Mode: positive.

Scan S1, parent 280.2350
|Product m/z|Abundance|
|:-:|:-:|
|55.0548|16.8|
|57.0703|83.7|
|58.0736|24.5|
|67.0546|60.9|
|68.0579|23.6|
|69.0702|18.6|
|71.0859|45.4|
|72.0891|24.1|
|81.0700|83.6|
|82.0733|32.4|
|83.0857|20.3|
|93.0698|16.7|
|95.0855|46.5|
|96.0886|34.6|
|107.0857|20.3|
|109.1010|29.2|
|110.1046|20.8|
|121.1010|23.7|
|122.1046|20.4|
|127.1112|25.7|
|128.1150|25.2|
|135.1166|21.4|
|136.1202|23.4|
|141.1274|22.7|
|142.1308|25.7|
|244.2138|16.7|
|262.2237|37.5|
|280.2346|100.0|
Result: Mass differences fit H2O to 262.2237, 2 H2O to 244.2138. Fragments with one fitting formula: 141.1274 C9H17O+, 83.0857 C6H11+, 71.0859 C5H11+, 69.0702 C5H9+, 67.0546 C5H7+, 57.0703 C4H9+. RT = 4.8 min

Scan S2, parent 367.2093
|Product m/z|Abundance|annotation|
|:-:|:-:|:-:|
|55.0546|3.9|C4H7+|
|57.0704|3.7|C4H9+|
|67.0544|5.9|C5H7+|
|71.0493|4.6|C4H7O+|
|81.0328|3.7|C5H5O+|
|81.0700|7.6|C6H9+|
|93.0697|5.2|C7H9+|
|95.0490|4.6|C6H7O+|
|95.0854|6.2|C7H11+|
|97.0646|4.1|C6H9O+|
|97.1010|3.4|C7H13+|
|99.0807|5.0|C6H11O+|
|107.0852|6.4|C8H11+|
|111.0803|3.9|C7H11O+|
|125.0962|9.5|C8H13O+|
|133.1005|6.0|C10H13+|
|137.0955|4.2|C9H13O+|
|151.1114|4.5|C10H15O+|
|152.9943|4.9||
|160.0418|3.4||
|162.9780|3.8||
|180.9895|11.7||
|211.0937|22.6|C9H16NaO4+|
|223.0942|4.2|C10H16NaO4+|
|237.0515|3.7||
|293.2108|13.6|C18H29O3+ (H3NaO3 lost)|
|349.2350|7.5||
|367.2083|100.0|C18H32NaO6+ precursor|
Result: Ion C18H32NaO6+, likely [M+Na]+ of C18H32O6; structure open. (p = 0.90). RT = 4.8 min

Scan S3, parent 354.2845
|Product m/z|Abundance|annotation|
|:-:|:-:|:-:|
|59.0496|16.9|C3H7O+|
|81.0703|3.0||
|87.0442|7.6|C4H7O2+|
|100.1119|3.7||
|103.0754|100.0|C5H11O2+|
|105.0335|26.2|C7H5O+|
|125.0967|3.1||
|149.0598|87.1||
|163.0753|4.8||
|163.1322|4.8|C8H19O3+|
|193.0854|4.2||
Result: Tentative composition C17H40NO6+. (p = 0.64). RT = 4.8 min.
Structure candidates for C17H36O6 [M+NH4]+, most likely first: 0.34 CCCCOCCOCCOCOCCOCCOCCCC; 0.66 none of these

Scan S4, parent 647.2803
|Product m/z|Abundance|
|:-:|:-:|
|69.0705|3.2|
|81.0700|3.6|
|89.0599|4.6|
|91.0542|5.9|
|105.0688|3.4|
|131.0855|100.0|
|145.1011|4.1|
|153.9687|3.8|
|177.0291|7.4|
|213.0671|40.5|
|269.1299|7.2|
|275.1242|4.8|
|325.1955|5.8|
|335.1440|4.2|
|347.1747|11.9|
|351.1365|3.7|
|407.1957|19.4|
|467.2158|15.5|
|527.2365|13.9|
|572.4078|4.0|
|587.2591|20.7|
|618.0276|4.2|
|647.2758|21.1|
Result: Mass differences fit C2H4O2 to 587.2591, C6H12O6 to 467.2158. Fragments with one fitting formula: 131.0855 C10H11+, 91.0542 C7H7+. RT = 4.9 min

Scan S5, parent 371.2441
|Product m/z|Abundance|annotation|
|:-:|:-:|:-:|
|55.0548|15.5|C4H7+|
|57.0704|100.0|C4H9+|
|67.0546|20.2|C5H7+|
|69.0339|4.8|C4H5O+|
|69.0701|6.8|C5H9+|
|79.0544|6.9|C6H7+|
|81.0700|10.3|C6H9+|
|83.0857|23.2|C6H11+|
|97.1012|59.5|C7H13+|
|105.0335|10.8|C7H5O+|
|107.0855|14.5|C8H11+|
|109.1012|21.7|C8H13+|
|125.0961|65.3|C8H13O+|
|127.1116|38.8|C8H15O+|
|135.0804|6.2|C9H11O+|
|143.1068|6.0|C8H15O2+|
|149.0594|11.8|C9H9O2+|
|153.0910|4.5|C9H13O2+|
|171.1018|6.8|C9H15O3+|
|189.1120|44.2|C9H17O4+|
|197.0128|6.1||
|227.0593|6.4||
|227.1283|15.5|C12H19O4+|
|245.0703|7.8||
|263.0802|4.4||
|268.2635|54.4||
|301.0952|5.6||
|371.2424|38.9|C20H35O6+ precursor|
Result: Tentative composition C20H35O6+. (p = 0.88). RT = 4.9 min

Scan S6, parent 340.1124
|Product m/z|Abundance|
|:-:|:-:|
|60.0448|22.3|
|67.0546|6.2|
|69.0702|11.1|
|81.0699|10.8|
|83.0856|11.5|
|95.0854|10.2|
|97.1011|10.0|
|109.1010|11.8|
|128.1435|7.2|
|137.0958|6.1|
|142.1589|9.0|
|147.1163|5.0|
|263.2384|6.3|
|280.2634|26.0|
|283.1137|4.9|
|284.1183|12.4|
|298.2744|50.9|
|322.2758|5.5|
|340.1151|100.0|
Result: Fragments with one fitting formula: 147.1163 C11H15+, 137.0958 C9H13O+, 128.1435 C8H18N+, 109.1010 C8H13+, 97.1011 C7H13+, 95.0854 C7H11+, 83.0856 C6H11+, 81.0699 C6H9+, 69.0702 C5H9+, 67.0546 C5H7+, 60.0448 C2H6NO+. RT = 4.9 min

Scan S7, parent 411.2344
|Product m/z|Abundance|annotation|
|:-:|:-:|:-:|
|55.0547|3.3|C4H7+|
|57.0703|5.1|C4H9+|
|69.0700|2.2|C5H9+|
|71.0853|2.4|C5H11+|
|81.0700|4.7|C6H9+|
|83.0855|2.8|C6H11+|
|84.0104|2.2||
|93.0697|2.6|C7H9+|
|95.0852|6.2|C7H11+|
|105.0333|4.3|C7H5O+|
|109.1010|4.9|C8H13+|
|121.1012|3.8|C9H13+|
|127.1118|8.3|C8H15O+|
|135.1171|3.1|C10H15+|
|145.1007|2.7|C11H13+|
|149.0600|3.9|C9H9O2+|
|189.1134|2.7||
|201.1482|12.6|C11H21O3+|
|211.0939|17.2|C9H16NaO4+|
|267.1191|4.6||
|404.2390|2.2||
|411.2350|100.0|C20H36NaO7+ precursor|
Result: Tentative composition C20H36NaO7+. RT = 4.9 min

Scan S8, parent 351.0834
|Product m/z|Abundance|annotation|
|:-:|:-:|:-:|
|81.0702|3.2||
|105.0335|5.5|C7H5O+|
|149.0597|100.0|C9H9O2+|
|153.0909|3.1||
|205.1202|4.9||
|333.2055|3.5||
|351.0849|10.4|C18H16NaO6+ precursor|
Result: Tentative composition C18H16NaO6+. (p = 0.57). RT = 4.9 min

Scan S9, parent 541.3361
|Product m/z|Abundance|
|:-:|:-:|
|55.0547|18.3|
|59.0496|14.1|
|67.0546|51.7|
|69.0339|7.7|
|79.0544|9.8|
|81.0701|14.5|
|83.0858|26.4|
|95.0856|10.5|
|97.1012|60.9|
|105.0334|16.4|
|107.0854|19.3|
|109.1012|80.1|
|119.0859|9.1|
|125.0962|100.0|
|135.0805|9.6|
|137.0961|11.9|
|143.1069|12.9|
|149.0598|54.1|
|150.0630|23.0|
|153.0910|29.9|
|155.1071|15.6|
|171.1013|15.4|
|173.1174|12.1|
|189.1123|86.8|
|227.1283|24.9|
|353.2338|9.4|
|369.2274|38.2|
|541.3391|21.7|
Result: Tentative formulas, best first: C29H49O9+ 0.74. If C29H49O9+: peaks explained: 369.2274 C20H33O6+, 227.1283 C12H19O4+, 189.1123 C9H17O4+, 173.1174 C9H17O3+, 171.1013 C9H15O3+, 155.1071 C9H15O2+, 153.0910 C9H13O2+, 149.0598 C9H9O2+, 143.1069 C8H15O2+, 137.0961 C9H13O+, 135.0805 C9H11O+, 125.0962 C8H13O+, 119.0859 C9H11+, 109.1012 C8H13+, 107.0854 C8H11+, 105.0334 C7H5O+, 97.1012 C7H13+, 95.0856 C7H11+, 83.0858 C6H11+, 81.0701 C6H9+, 79.0544 C6H7+, 69.0339 C4H5O+, 67.0546 C5H7+, 59.0496 C3H7O+, 55.0547 C4H7+. RT = 5.0 min

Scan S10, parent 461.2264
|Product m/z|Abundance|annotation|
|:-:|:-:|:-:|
|69.0700|3.7|C5H9+|
|95.0859|6.1|C7H11+|
|99.0437|4.3|C5H7O2+|
|105.0335|34.5|C7H5O+|
|107.0854|5.4|C8H11+|
|111.0805|4.4|C7H11O+|
|120.9658|4.6||
|125.0961|6.2|C8H13O+|
|131.0857|4.6|C10H11+|
|145.1011|5.5|C11H13+|
|149.0596|6.2|C9H9O2+|
|175.0134|4.5|C4H9NaO4P+|
|177.0290|11.3|C4H11NaO4P+|
|182.9918|3.4||
|195.0629|10.8|C8H12NaO4+|
|231.0412|4.2||
|241.1611|4.1||
|251.0709|13.1||
|259.0343|15.1|C8H13NaO6P+|
|277.0441|4.3|C8H15NaO7P+|
|315.0963|7.3|C12H21NaO6P+|
|331.0925|11.3|C12H21NaO7P+|
|387.1551|4.5|C16H29NaO7P+ (C4H10O lost)|
|389.1706|15.1|C16H31NaO7P+ (C4H8O lost)|
|405.1658|12.1|C16H31NaO8P+ (C4H8 lost)|
|425.3067|5.7||
|461.2271|100.0|C20H39NaO8P+ precursor|
Result: Tentative composition C20H39NaO8P+. This ion alone may not settle the call. (p = 0.55). RT = 5.0 min

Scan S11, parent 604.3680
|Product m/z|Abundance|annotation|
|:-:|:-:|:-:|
|55.0547|7.1|C4H7+|
|59.0496|3.6||
|67.0545|14.9|C5H7+|
|81.0699|5.1|C6H9+|
|83.0857|8.4|C6H11+|
|93.0701|4.5|C7H9+|
|95.0856|4.6|C7H11+|
|97.1012|37.1|C7H13+|
|107.0854|8.7|C8H11+|
|109.1011|29.6|C8H13+|
|125.0961|54.1|C8H13O+|
|135.0804|5.7|C9H11O+|
|153.0909|7.3|C9H13O2+|
|171.1018|9.1|C9H15O3+|
|173.1175|7.1|C9H17O3+|
|189.1119|51.1|C9H17O4+|
|227.1278|100.0|C12H19O4+|
|245.1391|4.6|C12H21O5+|
|381.2277|13.0|C21H33O6+|
|397.2209|24.5|C21H33O7+|
|399.2369|47.7|C21H35O7+|
|415.2339|18.8|C21H35O8+|
|569.3304|8.9|C30H49O10+ (H2O + NH3 lost)|
Result: Tentative composition C30H54NO11+. RT = 5.0 min

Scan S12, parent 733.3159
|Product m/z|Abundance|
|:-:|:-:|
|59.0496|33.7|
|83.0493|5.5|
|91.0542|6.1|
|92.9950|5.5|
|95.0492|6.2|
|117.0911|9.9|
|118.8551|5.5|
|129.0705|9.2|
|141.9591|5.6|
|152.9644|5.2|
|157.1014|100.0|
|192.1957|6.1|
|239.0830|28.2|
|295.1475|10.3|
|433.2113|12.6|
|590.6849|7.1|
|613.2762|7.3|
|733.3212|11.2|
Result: Fragments with one fitting formula: 157.1014 C12H13+, 117.0911 C6H13O2+, 95.0492 C6H7O+, 91.0542 C7H7+, 83.0493 C5H7O+, 59.0496 C3H7O+. RT = 5.0 min

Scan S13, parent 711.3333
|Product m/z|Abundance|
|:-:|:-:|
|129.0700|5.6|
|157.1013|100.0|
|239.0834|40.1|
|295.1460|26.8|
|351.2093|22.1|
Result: Fragments with one fitting formula: 157.1013 C12H13+, 129.0700 C10H9+. RT = 5.0 min

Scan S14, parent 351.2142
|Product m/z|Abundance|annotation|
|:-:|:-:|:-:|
|69.0704|4.4|C5H9+|
|71.0858|5.5|C5H11+|
|79.0542|3.6||
|81.0700|8.2|C6H9+|
|95.0490|5.2|C6H7O+|
|95.0856|9.1|C7H11+|
|107.0856|5.6|C8H11+|
|108.8475|4.7||
|121.1011|6.3|C9H13+|
|123.0052|100.0|C4H4NaO3+|
|125.0966|5.6|C8H13O+|
|149.0590|4.3|C9H9O2+|
|149.1327|5.2|C11H17+|
|153.0523|11.2|C6H10NaO3+|
|165.0886|5.9|C8H14NaO2+|
|193.0842|5.8|C9H14NaO3+|
|195.1031|5.7||
|197.0774|6.0||
|207.0990|5.5|C10H16NaO3+|
|223.0946|6.6|C10H16NaO4+|
|233.1517|16.0|C13H22NaO2+|
|273.1797|4.4||
|305.2481|7.1||
|333.2046|10.3|C18H30NaO4+ (H2O lost)|
|333.2419|10.4||
|351.2139|77.5|C18H32NaO5+ precursor|
Result: Tentative composition C18H32NaO5+. (p = 0.54). RT = 5.1 min

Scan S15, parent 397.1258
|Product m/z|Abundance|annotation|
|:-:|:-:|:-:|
|57.0703|4.0|C4H9+|
|67.0545|3.1||
|81.0702|3.1||
|89.0597|4.3|C4H9O2+|
|93.0699|3.7||
|95.0855|6.7|C7H11+|
|97.1012|9.8|C7H13+|
|105.0335|48.1|C7H5O+|
|109.1011|3.9||
|125.0962|8.1|C8H13O+|
|149.0599|3.2||
|163.0753|45.6|C10H11O2+|
|189.1121|8.1|C9H17O4+|
|231.0630|63.9|C11H12NaO4+|
|245.0785|100.0|C12H14NaO4+|
Result: Ion C20H22NaO7+, likely [M+Na]+ of C20H22O7; structure open. (p = 0.73). RT = 5.1 min

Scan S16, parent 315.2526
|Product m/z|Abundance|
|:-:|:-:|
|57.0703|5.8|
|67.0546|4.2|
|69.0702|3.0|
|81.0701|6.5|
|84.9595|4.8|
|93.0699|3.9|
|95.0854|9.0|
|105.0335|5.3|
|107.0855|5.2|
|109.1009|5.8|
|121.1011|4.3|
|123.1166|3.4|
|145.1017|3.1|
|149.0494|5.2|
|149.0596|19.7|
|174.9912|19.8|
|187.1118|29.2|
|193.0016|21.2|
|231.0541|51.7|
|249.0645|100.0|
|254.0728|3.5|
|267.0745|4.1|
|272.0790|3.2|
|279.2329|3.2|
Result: The ion is C18H35O4+. This scan alone may not settle the call. Some main peaks are unassigned, so the spectrum may be mixed. RT = 5.1 min

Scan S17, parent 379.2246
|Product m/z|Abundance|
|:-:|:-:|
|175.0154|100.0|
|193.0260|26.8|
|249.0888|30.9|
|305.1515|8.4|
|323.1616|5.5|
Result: Tentative formulas, best first: C18H36O6P+ 0.45. RT = 5.1 min

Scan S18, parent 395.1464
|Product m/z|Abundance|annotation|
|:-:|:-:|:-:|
|57.0704|5.8|C4H9+|
|67.0546|4.7|C5H7+|
|69.0702|5.4|C5H9+|
|71.0495|3.9|C4H7O+|
|81.0700|7.4|C6H9+|
|91.0545|3.7|C7H7+|
|93.0700|4.3|C7H9+|
|95.0857|7.5|C7H11+|
|97.0650|5.6|C6H9O+|
|105.0700|3.8|C8H9+|
|109.0652|3.8|C7H9O+|
|109.1012|5.0|C8H13+|
|115.0756|5.5|C6H11O2+|
|119.0860|4.6|C9H11+|
|125.0962|4.5|C8H13O+|
|127.0552|3.4|C10H7+|
|127.1122|3.3|C8H15O+|
|131.0849|3.9|C10H11+|
|133.1016|4.6|C10H13+|
|147.1165|4.9|C11H15+|
|149.0961|7.2|C10H13O+|
|155.1062|3.4|C9H15O2+|
|159.1171|4.2|C12H15+|
|189.1115|5.0|C9H17O4+|
|209.7596|3.8||
|312.8575|4.1||
|395.1462|100.0|C21H24NaO6+ precursor|
Result: Tentative composition C21H24NaO6+. (p = 0.66). RT = 5.1 min.
Structure candidates for C21H24O6 [M+Na]+, most likely first: 0.08 C=C1C2(C(C)C)OC2C2OC23C12OC2CC1(O)C2=C(CCC13C)C(=O)OC2; 0.06 CC1OC(=O)C2=C1C1CC3OC34C(=O)C3(C(C)C)OC3C3OC34C1(C)CC2; 0.86 none of these

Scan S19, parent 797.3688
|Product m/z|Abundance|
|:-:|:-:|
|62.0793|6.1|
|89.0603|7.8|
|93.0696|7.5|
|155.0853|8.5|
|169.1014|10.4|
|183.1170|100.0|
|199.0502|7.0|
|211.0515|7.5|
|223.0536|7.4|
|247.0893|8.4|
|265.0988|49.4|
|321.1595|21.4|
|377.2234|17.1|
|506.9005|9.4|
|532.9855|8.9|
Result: Fragments with one fitting formula: 169.1014 C13H13+, 155.0853 C12H11+, 93.0696 C7H9+. RT = 5.1 min

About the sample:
Organism or sample type: Homo sapiens
Acquired on: Q Exactive
Extract: ethanol-water (1:1)
Time: day 23
Material: nasal cavity swab
Treatment: bacteriophage therapy with antibiotics
Clinical group: Staphylococcus aureus device infection
Method: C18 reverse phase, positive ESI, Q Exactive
Dataset: Bacteriophage
MassIVE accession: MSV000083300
